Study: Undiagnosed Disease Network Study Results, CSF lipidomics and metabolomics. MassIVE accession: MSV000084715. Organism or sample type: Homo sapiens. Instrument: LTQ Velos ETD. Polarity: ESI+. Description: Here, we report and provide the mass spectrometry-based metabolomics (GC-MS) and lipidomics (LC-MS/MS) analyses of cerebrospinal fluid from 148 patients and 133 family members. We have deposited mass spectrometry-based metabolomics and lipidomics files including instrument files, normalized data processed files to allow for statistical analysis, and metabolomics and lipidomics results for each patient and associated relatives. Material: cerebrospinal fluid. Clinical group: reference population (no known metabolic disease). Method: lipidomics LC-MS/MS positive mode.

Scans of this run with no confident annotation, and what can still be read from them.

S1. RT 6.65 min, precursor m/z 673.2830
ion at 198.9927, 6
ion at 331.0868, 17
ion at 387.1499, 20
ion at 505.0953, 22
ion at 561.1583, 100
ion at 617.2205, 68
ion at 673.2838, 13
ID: Mass differences fit C4H8 to 617.2205. Ranked ion formulas (unconfirmed): C33H46NaO13+ (94% of fragment height). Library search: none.

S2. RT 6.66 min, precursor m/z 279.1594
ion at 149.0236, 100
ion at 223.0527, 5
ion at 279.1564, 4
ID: Tentatively Dibutyl phthalate, CCCCOC(=O)c1ccccc1C(=O)OCCCC or a related isomer (C16H22O4, [M+H]+). (p = 0.51).
Peaks: 279.1564 C16H23O4+ (precursor); 149.0236 C8H5O3+
Possible structures for C16H22O4 [M+H]+ (probability): Dibutyl phthalate, CCCCOC(=O)c1ccccc1C(=O)OCCCC: 51%; Diisobutyl phthalate, CC(C)COC(=O)c1ccccc1C(=O)OCC(C)C: 7%; MEHP, CCCCC(CC)COC(=O)c1ccccc1C(=O)O: 5%; something else: 37%

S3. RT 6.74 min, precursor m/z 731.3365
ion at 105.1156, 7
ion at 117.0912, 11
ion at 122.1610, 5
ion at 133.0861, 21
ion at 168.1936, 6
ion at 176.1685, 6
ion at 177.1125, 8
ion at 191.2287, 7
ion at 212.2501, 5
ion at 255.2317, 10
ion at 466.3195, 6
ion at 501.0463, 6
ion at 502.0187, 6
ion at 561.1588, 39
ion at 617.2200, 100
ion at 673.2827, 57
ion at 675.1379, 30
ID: Small ions: 133.0861 C6H13O3+, 117.0912 C6H13O2+. No confident formula. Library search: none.

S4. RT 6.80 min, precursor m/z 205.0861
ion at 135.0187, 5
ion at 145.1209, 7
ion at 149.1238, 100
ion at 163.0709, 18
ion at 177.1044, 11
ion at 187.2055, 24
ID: Ion formula probably C12H13O3+. A better scan would help confirm this. Much of the strong signal is not assigned to this ion.

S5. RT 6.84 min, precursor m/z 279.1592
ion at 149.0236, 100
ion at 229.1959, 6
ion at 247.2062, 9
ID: Tentatively Dibutyl phthalate, CCCCOC(=O)c1ccccc1C(=O)OCCCC or a related isomer (C16H22O4, [M+H]+). Class: Benzene and substituted derivatives. (p = 0.51).
Peaks: 149.0236 C8H5O3+
Possible structures for C16H22O4 [M+H]+ (probability): Dibutyl phthalate, CCCCOC(=O)c1ccccc1C(=O)OCCCC: 51%; Diisobutyl phthalate, CC(C)COC(=O)c1ccccc1C(=O)OCC(C)C: 7%; MEHP, CCCCC(CC)COC(=O)c1ccccc1C(=O)O: 5%; something else: 37%

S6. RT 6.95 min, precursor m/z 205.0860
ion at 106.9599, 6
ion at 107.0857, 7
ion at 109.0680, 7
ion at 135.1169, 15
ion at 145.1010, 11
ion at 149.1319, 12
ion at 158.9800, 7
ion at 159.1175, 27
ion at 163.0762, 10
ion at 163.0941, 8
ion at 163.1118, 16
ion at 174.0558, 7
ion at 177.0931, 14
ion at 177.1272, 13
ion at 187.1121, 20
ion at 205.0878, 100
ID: Ion formula probably C12H13O3+. A better scan would help confirm this.

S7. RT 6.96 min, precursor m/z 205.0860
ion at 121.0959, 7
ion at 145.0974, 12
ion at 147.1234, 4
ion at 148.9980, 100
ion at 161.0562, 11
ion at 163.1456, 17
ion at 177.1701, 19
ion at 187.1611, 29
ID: Ion formula probably C12H13O3+. A better scan would help confirm this. Much of the strong signal is not assigned to this ion.

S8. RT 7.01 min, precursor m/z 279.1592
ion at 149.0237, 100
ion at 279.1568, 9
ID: Tentatively Dibutyl phthalate, CCCCOC(=O)c1ccccc1C(=O)OCCCC or a related isomer (C16H22O4, [M+H]+). Class: Benzene and substituted derivatives. (p = 0.52).
Peaks: 279.1568 C16H23O4+ (precursor); 149.0237 C8H5O3+
Possible structures for C16H22O4 [M+H]+ (probability): Dibutyl phthalate, CCCCOC(=O)c1ccccc1C(=O)OCCCC: 52%; Diisobutyl phthalate, CC(C)COC(=O)c1ccccc1C(=O)OCC(C)C: 7%; MEHP, CCCCC(CC)COC(=O)c1ccccc1C(=O)O: 5%; something else: 36%

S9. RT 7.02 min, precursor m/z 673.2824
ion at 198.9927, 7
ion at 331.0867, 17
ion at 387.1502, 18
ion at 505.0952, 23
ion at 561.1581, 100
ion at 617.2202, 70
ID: Mass differences fit C4H8 to 617.2202. Ranked ion formulas (unconfirmed): C26H51NaO16P+ (100% of fragment height). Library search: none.

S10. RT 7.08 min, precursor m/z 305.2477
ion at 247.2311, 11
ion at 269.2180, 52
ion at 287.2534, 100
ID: Composition C20H33O2+; not identified further. A better scan would help confirm this. Much of the strong signal is not assigned to this ion.

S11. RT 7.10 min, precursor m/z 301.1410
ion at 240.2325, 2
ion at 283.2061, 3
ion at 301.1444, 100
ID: Composition C16H22NaO4+; not identified further. Another ion of the same compound would help confirm this.

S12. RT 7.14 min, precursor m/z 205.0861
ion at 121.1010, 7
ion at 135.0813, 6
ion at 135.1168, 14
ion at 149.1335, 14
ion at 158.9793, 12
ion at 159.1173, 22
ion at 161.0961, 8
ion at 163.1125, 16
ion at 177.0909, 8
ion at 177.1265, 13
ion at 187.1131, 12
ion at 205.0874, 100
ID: Ion formula probably C12H13O3+. A better scan would help confirm this.

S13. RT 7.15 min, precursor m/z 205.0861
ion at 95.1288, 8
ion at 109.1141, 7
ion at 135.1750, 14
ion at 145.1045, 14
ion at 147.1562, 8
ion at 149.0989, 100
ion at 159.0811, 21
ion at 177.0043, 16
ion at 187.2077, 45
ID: Ion formula probably C12H13O3+. Much of the strong signal is not assigned to this ion.

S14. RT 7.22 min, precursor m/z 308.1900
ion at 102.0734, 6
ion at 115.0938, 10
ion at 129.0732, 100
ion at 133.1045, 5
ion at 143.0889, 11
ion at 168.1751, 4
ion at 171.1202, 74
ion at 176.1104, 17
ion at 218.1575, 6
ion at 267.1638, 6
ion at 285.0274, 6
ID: Ranked ion formulas (unconfirmed): C14H30NO4S+ (72% of fragment height). If right, neutral C14H29NO4S, [M+H]+. Assuming C14H30NO4S+: fragment formulas: 267.1638 C12H27O4S+, 218.1575 C11H24NOS+, 176.1104 C8H18NOS+, 171.1202 C10H19S+, 168.1751 C11H22N+, 143.0889 C8H15S+, 133.1045 C7H17S+, 129.0732 C7H13S+. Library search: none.

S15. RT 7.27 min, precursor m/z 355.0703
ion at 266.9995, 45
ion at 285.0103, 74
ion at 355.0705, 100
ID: Likely siloxane background ion. (p = 0.95)

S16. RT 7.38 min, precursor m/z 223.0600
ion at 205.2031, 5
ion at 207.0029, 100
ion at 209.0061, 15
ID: Likely siloxane background ion. A better scan would help confirm this. (p = 0.93)

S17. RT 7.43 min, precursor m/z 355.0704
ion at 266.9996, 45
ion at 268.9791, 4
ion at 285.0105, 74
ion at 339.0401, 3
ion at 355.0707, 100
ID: Likely siloxane background ion. (p = 0.95)

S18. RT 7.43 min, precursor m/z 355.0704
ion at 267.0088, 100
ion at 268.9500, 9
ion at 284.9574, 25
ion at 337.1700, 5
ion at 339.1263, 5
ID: Likely siloxane background ion. A better scan would help confirm this. (p = 0.93)

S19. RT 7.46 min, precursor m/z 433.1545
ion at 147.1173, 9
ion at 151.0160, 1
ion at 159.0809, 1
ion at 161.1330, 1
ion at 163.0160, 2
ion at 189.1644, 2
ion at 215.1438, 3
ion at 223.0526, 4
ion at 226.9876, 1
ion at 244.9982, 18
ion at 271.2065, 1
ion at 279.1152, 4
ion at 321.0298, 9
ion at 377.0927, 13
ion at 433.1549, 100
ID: Mass differences fit C4H8 to 377.0927. Small ions: 161.1330 C12H17+, 147.1173 C11H15+. Ranked ion formulas (unconfirmed): C19H31O7P2+ (96% of fragment height); C24H27NaO4P+ (100% of fragment height). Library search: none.
